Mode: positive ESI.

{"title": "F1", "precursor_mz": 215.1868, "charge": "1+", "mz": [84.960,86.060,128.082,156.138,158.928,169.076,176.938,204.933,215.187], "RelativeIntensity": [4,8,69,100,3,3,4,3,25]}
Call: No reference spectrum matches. Formula candidates: C10H23N4O+ (score 0.44, explains 57%). By mass alone: 156.138 C9H18NO+, 128.082 C5H10N3O+, 86.060 C4H8NO+. RT = 137 s

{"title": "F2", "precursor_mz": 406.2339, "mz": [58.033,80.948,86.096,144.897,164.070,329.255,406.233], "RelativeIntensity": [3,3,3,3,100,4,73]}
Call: Best ion formula, uncertain: C21H32N3O5+. A better scan would help confirm this. RT = 149 s

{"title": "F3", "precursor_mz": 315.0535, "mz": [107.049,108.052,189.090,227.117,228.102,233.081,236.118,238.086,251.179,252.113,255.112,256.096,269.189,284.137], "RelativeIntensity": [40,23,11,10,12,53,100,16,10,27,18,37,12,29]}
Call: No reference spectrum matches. Formula: undetermined. By mass alone: 107.049 C7H7O+. RT = 167 s

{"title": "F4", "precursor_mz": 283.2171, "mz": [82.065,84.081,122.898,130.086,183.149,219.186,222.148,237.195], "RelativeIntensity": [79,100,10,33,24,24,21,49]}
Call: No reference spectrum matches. Formula: undetermined. By mass alone: 84.081 C5H10N+, 82.065 C5H8N+. RT = 182 s

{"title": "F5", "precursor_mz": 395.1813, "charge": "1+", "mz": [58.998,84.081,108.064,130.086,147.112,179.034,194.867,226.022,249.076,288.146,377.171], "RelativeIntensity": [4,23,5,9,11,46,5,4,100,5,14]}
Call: Best ion formula, uncertain: C19H27N2O7+. RT = 192 s

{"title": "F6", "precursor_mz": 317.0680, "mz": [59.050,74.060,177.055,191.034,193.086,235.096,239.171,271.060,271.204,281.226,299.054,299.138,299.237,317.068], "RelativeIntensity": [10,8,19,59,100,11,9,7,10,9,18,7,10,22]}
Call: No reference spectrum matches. Formula candidates: C16H14ClN2O3+ (score 0.55, explains 58%); C13H17O7S+ (score 0.13, explains 55%). Top candidate: [M+H]+ of C16H13ClN2O3. By mass alone: 74.060 C3H8NO+, 59.050 C3H7O+. RT = 199 s

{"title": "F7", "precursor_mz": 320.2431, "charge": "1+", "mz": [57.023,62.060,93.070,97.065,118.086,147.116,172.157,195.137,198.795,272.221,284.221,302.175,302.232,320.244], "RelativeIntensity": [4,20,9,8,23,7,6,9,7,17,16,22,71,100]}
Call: Ion C16H34NO5+, likely [M+H]+ of C16H33NO5; structure open. RT = 202 s

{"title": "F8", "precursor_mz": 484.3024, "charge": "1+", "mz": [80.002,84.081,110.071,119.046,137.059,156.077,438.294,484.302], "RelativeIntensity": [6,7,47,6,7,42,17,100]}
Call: Ion C24H42N3O7+, likely [M+H]+ of C24H41N3O7; structure open. Likely class: Carboxylic acids and derivatives. RT = 211 s.
Chance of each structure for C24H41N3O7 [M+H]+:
- CC(CCCCCCCCCC(=O)NC(Cc1cnc[nH]1)C(=O)O)OC1OC(C)C(O)CC1O (in silico) 0.11
- not listed 0.89

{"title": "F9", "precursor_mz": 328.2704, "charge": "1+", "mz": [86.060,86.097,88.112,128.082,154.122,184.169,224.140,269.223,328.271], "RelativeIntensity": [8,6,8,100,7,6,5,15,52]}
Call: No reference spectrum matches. Formula candidates: C16H34N5O2+ (score 0.30, explains 59%). By mass alone: 128.082 C5H10N3O+, 88.112 C5H14N+, 86.097 C5H12N+, 86.060 C4H8NO+. RT = 212 s

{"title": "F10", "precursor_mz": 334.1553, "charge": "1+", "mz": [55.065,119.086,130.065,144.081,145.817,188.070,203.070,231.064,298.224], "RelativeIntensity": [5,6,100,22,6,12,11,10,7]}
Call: Tentatively O=C(O)C(Cc1c[nH]c2ccccc12)NCc1c[nH]c2ccccc12 (C20H19N3O2, [M+H]+). Likely class: Indoles and derivatives. RT = 213 s.
Chance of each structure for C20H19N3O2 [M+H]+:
- O=C(O)C(Cc1c[nH]c2ccccc12)NCc1c[nH]c2ccccc12 0.65
- not listed 0.35

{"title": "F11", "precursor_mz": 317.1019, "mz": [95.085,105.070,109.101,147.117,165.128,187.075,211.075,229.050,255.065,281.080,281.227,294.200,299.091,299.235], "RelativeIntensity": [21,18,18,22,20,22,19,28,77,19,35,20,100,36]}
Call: Ion C17H17O6+, likely [M+H]+ of C17H16O6; structure open. RT = 214 s

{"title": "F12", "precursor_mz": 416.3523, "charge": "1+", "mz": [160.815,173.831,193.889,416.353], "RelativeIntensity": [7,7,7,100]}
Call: Best ion formula, uncertain: C27H46NO2+. RT = 216 s

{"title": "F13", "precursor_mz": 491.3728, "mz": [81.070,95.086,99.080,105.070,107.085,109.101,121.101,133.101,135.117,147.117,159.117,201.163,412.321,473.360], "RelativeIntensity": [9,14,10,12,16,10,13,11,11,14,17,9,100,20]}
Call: The ion is C30H51O5+. RT = 241 s.
Chance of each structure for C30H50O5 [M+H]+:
- Alisol A, CC(CC(O)C(O)C(C)(C)O)C1=C2CC(O)C3C4(C)CCC(=O)C(C)(C)C4CCC3(C)C2(C)CC1 0.10
- not listed 0.90

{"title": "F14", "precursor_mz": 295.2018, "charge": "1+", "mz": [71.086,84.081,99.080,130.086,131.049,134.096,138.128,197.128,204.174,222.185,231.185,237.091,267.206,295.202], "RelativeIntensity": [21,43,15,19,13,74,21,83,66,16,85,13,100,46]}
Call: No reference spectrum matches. Formula candidates: C16H27N2O3+ (score 0.42, explains 84%). Losses from the precursor: CO to 267.206, CH2O2 + H2O to 231.185. By mass alone: 138.128 C9H16N+, 134.096 C9H12N+, 130.086 C6H12NO2+, 84.081 C5H10N+, 71.086 C5H11+. RT = 246 s

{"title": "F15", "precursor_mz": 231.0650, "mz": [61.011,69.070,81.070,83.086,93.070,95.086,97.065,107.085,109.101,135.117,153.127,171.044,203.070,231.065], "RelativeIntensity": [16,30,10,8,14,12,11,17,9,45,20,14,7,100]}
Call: Best ion formula, uncertain: C13H11O4+. RT = 249 s

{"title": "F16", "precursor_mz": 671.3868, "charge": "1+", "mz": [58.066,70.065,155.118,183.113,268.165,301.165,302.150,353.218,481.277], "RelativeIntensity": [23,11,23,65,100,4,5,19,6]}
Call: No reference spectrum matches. Formula: undetermined. By mass alone: 155.118 C8H15N2O+, 70.065 C4H8N+, 58.066 C3H8N+. RT = 271 s

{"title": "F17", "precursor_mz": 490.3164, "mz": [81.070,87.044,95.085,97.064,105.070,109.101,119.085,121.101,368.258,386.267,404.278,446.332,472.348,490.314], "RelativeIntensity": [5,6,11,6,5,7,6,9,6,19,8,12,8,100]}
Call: Best ion formula, uncertain: C28H44NO6+. RT = 271 s

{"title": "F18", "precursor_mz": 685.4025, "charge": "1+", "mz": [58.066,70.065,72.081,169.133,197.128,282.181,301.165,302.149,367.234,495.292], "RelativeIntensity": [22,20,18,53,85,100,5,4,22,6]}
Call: Best ion formula, uncertain: C34H53N8O7+. RT = 272 s

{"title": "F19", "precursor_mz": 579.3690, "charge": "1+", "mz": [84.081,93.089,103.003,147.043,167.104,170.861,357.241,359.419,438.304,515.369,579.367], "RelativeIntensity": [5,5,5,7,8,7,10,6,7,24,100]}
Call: Best ion formula, uncertain: C28H48N7O6+. The selected precursor is its M+1 isotope peak. RT = 281 s

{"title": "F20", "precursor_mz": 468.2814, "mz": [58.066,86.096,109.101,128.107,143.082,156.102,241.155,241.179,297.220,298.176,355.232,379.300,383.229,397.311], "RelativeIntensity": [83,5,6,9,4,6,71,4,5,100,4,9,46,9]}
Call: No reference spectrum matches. Formula: undetermined. By mass alone: 156.102 C8H14NO2+, 128.107 C7H14NO+, 109.101 C8H13+, 86.096 C5H12N+, 58.066 C3H8N+. RT = 284 s

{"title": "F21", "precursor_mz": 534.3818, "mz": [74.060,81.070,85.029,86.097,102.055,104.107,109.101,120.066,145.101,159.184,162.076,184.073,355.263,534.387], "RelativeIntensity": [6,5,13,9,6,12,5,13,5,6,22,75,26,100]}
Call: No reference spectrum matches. Formula candidates: C28H56NO6S+ (score 0.47, explains 77%). By mass alone: 162.076 C6H12NO4+, 120.066 C4H10NO3+, 104.107 C5H14NO+, 86.097 C5H12N+, 85.029 C4H5O2+. RT = 300 s

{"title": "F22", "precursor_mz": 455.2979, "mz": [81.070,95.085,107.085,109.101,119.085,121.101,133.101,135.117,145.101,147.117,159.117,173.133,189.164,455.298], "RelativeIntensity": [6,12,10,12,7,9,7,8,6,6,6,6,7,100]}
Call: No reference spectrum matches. Formula candidates: C23H44NaO7+ (score 0.11, explains 91%). By mass alone: 133.101 C10H13+, 119.085 C9H11+, 109.101 C8H13+, 107.085 C8H11+, 95.085 C7H11+. RT = 316 s

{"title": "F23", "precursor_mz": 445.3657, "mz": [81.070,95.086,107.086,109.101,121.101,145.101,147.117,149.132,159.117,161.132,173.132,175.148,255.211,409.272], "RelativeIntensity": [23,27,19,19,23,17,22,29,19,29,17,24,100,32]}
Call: Best ion formula, uncertain: C29H49O3+. Another ion of the same compound would help confirm this. RT = 319 s

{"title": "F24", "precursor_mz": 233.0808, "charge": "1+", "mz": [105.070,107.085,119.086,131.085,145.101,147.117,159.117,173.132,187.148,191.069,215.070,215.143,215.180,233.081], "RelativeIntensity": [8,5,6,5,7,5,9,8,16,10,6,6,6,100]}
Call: Best ion formula, uncertain: C13H13O4+. RT = 327 s

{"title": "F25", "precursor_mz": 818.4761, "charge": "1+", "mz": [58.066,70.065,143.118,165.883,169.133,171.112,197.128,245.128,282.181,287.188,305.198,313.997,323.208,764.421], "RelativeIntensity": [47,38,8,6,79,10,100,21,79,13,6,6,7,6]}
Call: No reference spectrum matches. Formula: undetermined. By mass alone: 171.112 C8H15N2O2+, 169.133 C9H17N2O+, 143.118 C7H15N2O+, 70.065 C4H8N+, 58.066 C3H8N+. RT = 328 s

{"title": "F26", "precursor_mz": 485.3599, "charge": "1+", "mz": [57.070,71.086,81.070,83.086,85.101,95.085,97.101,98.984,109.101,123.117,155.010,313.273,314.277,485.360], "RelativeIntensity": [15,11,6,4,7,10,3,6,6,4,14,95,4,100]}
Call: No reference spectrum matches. Formula candidates: C29H50NaO4+ (score 0.12, explains 93%). By mass alone: 95.085 C7H11+, 85.101 C6H13+, 81.070 C6H9+, 71.086 C5H11+, 57.070 C4H9+. RT = 378 s

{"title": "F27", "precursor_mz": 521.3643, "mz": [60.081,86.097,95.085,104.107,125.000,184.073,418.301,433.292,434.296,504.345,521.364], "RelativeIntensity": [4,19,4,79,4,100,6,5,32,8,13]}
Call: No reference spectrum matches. Formula: undetermined. By mass alone: 104.107 C5H14NO+, 86.097 C5H12N+. RT = 389 s

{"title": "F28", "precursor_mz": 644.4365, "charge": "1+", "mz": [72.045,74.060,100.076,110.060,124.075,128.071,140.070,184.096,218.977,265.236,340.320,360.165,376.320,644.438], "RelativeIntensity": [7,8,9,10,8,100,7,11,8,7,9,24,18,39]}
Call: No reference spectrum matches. Formula candidates: C34H62NO10+ (score 0.71, explains 76%). By mass alone: 128.071 C6H10NO2+, 110.060 C6H8NO+, 100.076 C5H10NO+, 74.060 C3H8NO+, 72.045 C3H6NO+. RT = 411 s

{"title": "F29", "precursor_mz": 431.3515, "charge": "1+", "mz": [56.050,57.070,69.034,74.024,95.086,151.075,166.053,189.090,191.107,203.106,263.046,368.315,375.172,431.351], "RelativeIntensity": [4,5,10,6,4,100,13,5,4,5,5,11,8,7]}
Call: Best ion formula, uncertain: C28H47O3+. RT = 447 s

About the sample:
Source given for the study: environmental samples
Instrument: Q Exactive
Method: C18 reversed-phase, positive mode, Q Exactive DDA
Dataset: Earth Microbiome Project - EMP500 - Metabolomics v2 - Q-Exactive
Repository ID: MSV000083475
